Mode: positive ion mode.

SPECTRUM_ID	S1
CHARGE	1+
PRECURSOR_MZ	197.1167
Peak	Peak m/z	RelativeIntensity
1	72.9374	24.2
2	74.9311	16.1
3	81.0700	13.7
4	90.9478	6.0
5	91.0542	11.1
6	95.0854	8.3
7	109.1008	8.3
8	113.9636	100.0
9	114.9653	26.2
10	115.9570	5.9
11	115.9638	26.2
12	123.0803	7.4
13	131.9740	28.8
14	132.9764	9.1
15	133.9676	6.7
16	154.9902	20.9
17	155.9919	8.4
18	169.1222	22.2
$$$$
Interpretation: Neutral losses: CO to 169.1222. Tentative composition C11H17O3+. The call may need more than this one scan. Some main peaks are unassigned, so the spectrum may be mixed. Elutes at 268 s.

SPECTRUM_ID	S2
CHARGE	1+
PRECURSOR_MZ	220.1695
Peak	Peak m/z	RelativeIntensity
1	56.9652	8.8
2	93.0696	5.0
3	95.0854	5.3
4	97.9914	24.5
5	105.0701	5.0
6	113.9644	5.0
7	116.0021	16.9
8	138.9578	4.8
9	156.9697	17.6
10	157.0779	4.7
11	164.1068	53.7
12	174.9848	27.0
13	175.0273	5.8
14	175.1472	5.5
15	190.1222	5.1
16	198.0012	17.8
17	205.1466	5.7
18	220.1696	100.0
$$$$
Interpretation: Neutral losses: CH3NO to 175.1472, C4H8 to 164.1068. Tentative composition C14H22NO+. Elutes at 268 s.

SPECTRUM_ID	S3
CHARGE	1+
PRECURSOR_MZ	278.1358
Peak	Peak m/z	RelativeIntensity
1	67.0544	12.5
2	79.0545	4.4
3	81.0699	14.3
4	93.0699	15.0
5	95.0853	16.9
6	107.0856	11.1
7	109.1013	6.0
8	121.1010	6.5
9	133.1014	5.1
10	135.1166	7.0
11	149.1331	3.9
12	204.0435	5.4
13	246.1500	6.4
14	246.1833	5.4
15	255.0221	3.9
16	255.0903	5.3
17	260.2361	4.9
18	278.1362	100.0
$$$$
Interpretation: By mass alone: 107.0856 C8H11+, 95.0853 C7H11+, 93.0699 C7H9+, 81.0699 C6H9+, 67.0544 C5H7+. Elutes at 269 s.

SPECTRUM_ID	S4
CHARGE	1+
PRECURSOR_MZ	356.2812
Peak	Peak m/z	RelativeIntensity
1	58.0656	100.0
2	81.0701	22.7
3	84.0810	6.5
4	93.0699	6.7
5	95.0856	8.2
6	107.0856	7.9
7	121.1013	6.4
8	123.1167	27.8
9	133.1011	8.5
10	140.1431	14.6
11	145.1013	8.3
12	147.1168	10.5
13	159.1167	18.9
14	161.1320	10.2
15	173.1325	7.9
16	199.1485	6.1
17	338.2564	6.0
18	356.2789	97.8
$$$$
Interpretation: By mass alone: 147.1168 C11H15+, 140.1431 C9H18N+, 123.1167 C9H15+, 81.0701 C6H9+, 58.0656 C3H8N+. Elutes at 270 s.

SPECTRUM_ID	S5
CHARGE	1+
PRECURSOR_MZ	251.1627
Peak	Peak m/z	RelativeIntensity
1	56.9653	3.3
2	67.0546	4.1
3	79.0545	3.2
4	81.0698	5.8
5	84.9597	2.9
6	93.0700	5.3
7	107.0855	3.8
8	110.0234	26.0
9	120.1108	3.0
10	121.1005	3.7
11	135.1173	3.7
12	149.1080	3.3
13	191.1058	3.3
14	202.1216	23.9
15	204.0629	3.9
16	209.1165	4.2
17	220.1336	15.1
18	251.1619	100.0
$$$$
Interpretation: Neutral losses: C3H6 to 209.1165. By mass alone: 135.1173 C10H15+, 107.0855 C8H11+, 93.0700 C7H9+, 81.0698 C6H9+, 67.0546 C5H7+. Elutes at 271 s.

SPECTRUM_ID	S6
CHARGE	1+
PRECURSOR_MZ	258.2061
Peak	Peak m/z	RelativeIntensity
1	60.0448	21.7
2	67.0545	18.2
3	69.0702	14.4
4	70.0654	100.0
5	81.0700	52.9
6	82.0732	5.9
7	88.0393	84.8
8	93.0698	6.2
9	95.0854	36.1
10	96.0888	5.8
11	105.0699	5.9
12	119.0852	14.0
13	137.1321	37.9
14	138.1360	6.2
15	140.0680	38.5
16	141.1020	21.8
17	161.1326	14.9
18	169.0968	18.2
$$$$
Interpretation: Fragment formulas: 137.1321 C10H17+, 88.0393 C3H6NO2+, 81.0700 C6H9+, 70.0654 C4H8N+. Likely formula C14H27NO3 ([M+H]+, ion C14H28NO3+). (p = 0.75). Elutes at 271 s.
Possible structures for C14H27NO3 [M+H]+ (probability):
  CCCCCCCCC=CCNC(CO)C(=O)O (0.07)
  CCCCCC=CCCCNC(C(=O)O)C(C)O (0.03)
  not listed (0.90)

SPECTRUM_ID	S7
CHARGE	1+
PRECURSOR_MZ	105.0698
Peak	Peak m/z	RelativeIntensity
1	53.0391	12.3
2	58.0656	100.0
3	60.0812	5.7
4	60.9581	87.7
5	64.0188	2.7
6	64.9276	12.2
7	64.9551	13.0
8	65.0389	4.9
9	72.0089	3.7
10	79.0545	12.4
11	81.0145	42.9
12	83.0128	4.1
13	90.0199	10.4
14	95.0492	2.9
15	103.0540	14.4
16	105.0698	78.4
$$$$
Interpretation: Tentative composition C8H9+. Some main peaks are unassigned, so the spectrum may be mixed. Elutes at 272 s.

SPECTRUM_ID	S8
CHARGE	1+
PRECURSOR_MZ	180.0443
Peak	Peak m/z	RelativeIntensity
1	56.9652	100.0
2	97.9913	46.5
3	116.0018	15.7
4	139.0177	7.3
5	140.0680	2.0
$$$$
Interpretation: Probably not a sample metabolite as such: calcium adduct ion, CaC6H10N3O+. (p = 0.94). Elutes at 272 s.

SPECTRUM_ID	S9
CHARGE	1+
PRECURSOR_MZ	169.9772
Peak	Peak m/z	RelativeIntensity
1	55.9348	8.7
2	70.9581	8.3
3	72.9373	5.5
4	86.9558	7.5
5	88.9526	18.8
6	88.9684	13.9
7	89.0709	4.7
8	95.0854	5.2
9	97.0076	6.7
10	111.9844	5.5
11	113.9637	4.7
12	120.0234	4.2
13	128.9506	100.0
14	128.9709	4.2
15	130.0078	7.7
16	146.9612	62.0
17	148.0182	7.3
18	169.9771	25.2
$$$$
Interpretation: Likely inorganic or metal-containing ion. (p = 0.80). Elutes at 272 s.

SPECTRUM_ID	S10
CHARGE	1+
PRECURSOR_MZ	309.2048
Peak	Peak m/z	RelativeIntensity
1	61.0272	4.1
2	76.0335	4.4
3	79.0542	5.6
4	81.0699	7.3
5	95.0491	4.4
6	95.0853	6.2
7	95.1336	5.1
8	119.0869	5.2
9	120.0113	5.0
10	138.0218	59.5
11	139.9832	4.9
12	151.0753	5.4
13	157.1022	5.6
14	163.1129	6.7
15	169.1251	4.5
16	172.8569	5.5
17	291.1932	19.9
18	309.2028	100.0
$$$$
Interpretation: By mass alone: 151.0753 C9H11O2+, 95.0853 C7H11+, 95.0491 C6H7O+, 81.0699 C6H9+, 79.0542 C6H7+. Elutes at 274 s.

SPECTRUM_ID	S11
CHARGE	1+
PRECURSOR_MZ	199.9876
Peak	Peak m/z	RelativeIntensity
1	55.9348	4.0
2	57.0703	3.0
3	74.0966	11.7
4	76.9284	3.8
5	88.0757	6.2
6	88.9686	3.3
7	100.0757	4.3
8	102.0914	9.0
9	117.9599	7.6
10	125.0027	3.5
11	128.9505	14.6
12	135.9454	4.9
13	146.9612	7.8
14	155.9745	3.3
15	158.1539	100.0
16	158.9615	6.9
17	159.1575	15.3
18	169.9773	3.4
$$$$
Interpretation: Likely inorganic or metal-containing ion. (p = 0.80). Elutes at 275 s.

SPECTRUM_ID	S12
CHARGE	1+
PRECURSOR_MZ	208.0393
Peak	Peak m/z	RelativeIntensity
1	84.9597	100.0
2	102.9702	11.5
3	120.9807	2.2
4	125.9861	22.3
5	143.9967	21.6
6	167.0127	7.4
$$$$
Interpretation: Probably not a sample metabolite as such: calcium adduct ion, CaC7H10N3O2+. (p = 0.80). Elutes at 275 s.

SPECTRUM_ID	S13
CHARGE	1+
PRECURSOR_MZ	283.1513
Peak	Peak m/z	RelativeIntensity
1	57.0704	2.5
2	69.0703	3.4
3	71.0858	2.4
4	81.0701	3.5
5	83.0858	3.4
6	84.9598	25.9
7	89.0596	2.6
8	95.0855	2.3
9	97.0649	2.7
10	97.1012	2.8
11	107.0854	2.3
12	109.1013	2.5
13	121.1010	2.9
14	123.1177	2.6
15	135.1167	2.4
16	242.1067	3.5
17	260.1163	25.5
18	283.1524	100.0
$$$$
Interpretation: Tentative composition C13H24NaO5+. Another ion of the same compound would help confirm this. Elutes at 276 s.

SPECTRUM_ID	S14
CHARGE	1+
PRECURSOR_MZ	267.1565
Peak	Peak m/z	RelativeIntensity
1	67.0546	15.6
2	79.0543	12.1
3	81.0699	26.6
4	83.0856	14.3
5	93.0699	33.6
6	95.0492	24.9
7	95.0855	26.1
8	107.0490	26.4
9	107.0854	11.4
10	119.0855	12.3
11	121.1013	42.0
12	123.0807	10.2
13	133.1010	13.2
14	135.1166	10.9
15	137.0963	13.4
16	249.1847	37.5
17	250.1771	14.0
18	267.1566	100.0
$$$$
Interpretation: Likely formula C13H24O4 ([M+Na]+, ion C13H24NaO4+). (p = 0.77). Elutes at 277 s.
Possible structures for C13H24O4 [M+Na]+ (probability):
  Brassylic acid, O=C(O)CCCCCCCCCCCC(=O)O (0.13)
  12-methoxy-12-oxododecanoic acid, COC(=O)CCCCCCCCCCC(=O)O (0.05)
  not listed (0.82)

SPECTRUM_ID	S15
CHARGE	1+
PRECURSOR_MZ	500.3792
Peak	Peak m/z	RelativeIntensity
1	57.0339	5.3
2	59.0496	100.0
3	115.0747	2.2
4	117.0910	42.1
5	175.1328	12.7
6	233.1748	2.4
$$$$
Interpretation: Likely PPG (8), CC(O)COC(C)COC(C)COC(C)COC(C)COC(C)COC(C)COC(C)CO (C24H50O9, [M+NH4]+). Class: Organooxygen compounds. (p = 0.72). Elutes at 277 s.
Possible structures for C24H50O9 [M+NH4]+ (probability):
  PPG (8), CC(O)COC(C)COC(C)COC(C)COC(C)COC(C)COC(C)COC(C)CO (0.72)
  CC(O)COC(C)COC(C)COC(C)COCC(C)OCC(C)OCC(C)OCC(C)O (0.06)
  not listed (0.22)

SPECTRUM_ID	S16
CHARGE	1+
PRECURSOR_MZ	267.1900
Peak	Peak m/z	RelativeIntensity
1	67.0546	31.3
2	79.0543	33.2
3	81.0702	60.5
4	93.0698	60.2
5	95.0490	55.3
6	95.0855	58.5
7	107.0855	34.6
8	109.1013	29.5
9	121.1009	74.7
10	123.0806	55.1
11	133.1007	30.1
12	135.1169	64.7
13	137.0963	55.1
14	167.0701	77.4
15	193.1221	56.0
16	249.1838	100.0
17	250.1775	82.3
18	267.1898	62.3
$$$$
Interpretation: By mass alone: 135.1169 C10H15+, 121.1009 C9H13+, 95.0855 C7H11+, 93.0698 C7H9+, 81.0702 C6H9+. Elutes at 277 s.

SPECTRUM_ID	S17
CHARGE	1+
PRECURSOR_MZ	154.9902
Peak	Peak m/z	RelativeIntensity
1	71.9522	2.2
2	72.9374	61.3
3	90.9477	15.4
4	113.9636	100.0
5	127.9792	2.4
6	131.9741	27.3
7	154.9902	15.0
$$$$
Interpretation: Likely inorganic or metal-containing ion. (p = 0.80). Elutes at 277 s.

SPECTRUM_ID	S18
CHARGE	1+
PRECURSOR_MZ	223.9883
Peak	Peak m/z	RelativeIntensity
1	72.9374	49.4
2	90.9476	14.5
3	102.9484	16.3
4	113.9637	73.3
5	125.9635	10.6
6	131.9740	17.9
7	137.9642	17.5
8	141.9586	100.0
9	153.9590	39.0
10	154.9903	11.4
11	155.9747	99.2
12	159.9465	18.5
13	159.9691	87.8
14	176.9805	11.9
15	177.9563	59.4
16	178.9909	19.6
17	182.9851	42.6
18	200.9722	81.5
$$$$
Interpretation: Likely inorganic or metal-containing ion. (p = 0.80). Elutes at 277 s.

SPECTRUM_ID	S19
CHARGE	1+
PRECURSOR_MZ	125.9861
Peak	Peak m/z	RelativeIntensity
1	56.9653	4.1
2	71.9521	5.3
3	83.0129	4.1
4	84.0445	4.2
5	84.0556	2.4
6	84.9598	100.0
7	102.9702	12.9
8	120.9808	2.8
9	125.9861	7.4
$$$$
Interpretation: Probably not a sample metabolite as such: calcium adduct ion, CaC3H4NO2+. (p = 0.65). Elutes at 278 s.

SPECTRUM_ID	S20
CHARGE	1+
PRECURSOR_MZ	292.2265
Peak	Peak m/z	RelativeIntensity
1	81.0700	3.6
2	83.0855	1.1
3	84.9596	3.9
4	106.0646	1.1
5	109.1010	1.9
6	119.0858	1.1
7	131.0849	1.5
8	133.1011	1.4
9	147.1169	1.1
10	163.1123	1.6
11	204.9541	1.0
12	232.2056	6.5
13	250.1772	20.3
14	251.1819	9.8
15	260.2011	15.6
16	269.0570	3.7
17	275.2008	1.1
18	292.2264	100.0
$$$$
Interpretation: Neutral losses: CH4O to 260.2011, C2H4O2 to 232.2056. Composition C18H30NO2+; not identified further. This scan alone may not settle the call. Elutes at 279 s.

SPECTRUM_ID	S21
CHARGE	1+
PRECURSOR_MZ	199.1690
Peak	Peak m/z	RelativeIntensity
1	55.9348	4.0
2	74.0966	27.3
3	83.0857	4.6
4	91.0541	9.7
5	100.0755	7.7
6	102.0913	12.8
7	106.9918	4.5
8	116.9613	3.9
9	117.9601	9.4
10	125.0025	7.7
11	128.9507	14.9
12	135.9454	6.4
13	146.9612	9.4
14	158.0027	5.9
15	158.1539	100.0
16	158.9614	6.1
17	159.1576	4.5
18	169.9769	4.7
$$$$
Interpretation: Main product ions: 91.0541 C7H7+, 83.0857 C6H11+. Likely formula C12H22O2 ([M+H]+, ion C12H23O2+). Some main peaks are unassigned, so the spectrum may be mixed. Elutes at 280 s.

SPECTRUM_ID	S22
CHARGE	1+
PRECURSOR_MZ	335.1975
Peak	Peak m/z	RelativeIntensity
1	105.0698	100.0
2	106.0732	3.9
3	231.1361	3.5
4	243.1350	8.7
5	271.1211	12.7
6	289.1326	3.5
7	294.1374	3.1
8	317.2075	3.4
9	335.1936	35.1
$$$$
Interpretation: Likely formula C19H22N6 ([M+H]+, ion C19H23N6+). This scan alone may not settle the call. (p = 0.91). Elutes at 280 s.
Possible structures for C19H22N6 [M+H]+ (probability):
  2-N,4-N-bis(2-phenylethyl)-1,3,5-triazine-2,4,6-triamine, Nc1nc(NCCc2ccccc2)nc(NCCc2ccccc2)n1 (0.05)
  Cc1ccccc1CNc1nc(N)nc(NCc2ccccc2C)n1 (in silico) (0.04)
  Cc1ccc(CNc2nc(N)nc(NCc3ccc(C)cc3)n2)cc1 (in silico) (0.03)
  not listed (0.88)

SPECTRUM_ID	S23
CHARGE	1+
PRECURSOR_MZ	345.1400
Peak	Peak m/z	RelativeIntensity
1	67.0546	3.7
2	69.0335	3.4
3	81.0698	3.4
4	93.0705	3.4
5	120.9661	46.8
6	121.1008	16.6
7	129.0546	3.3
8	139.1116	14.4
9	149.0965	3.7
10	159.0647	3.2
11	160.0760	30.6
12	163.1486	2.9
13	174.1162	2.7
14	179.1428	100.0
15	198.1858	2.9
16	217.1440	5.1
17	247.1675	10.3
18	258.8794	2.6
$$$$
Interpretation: By mass alone: 139.1116 C9H15O+, 121.1008 C9H13+. Elutes at 280 s.

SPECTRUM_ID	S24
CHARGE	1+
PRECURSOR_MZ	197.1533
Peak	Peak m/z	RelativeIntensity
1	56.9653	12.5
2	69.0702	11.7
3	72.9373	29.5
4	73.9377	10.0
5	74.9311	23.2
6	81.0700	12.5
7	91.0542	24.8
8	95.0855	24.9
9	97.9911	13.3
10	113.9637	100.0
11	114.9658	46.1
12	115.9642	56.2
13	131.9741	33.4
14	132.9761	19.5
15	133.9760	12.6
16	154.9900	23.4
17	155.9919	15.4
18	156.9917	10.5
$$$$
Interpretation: Fragment formulas: 95.0855 C7H11+, 91.0542 C7H7+, 81.0700 C6H9+, 69.0702 C5H9+. Tentative composition C12H21O2+. Some main peaks are unassigned, so the spectrum may be mixed. Elutes at 281 s.

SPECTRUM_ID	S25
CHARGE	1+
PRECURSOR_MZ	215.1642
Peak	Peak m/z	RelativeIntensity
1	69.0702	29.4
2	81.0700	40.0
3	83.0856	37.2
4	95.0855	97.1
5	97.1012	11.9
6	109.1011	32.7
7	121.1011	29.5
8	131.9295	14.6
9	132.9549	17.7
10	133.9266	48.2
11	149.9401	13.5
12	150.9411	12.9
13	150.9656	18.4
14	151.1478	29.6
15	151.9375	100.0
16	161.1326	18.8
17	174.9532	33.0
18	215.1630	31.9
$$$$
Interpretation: Neutral losses: 3 H2O to 161.1326, CH2O2 + H2O to 151.1478. Likely formula C12H22O3 ([M+H]+, ion C12H23O3+). (p = 0.74). Elutes at 282 s.

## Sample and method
Source: Mus musculus
Mass spectrometer: Q Exactive
Sample metadata: extract: methanol-water (4:1); health: healthy; material: serum; strain: C57BL/6N; treatment: control (no sleep deprivation); method: C18 reverse phase, positive mode, Q Exactive
Data set: ONR Primary - plasma
Repository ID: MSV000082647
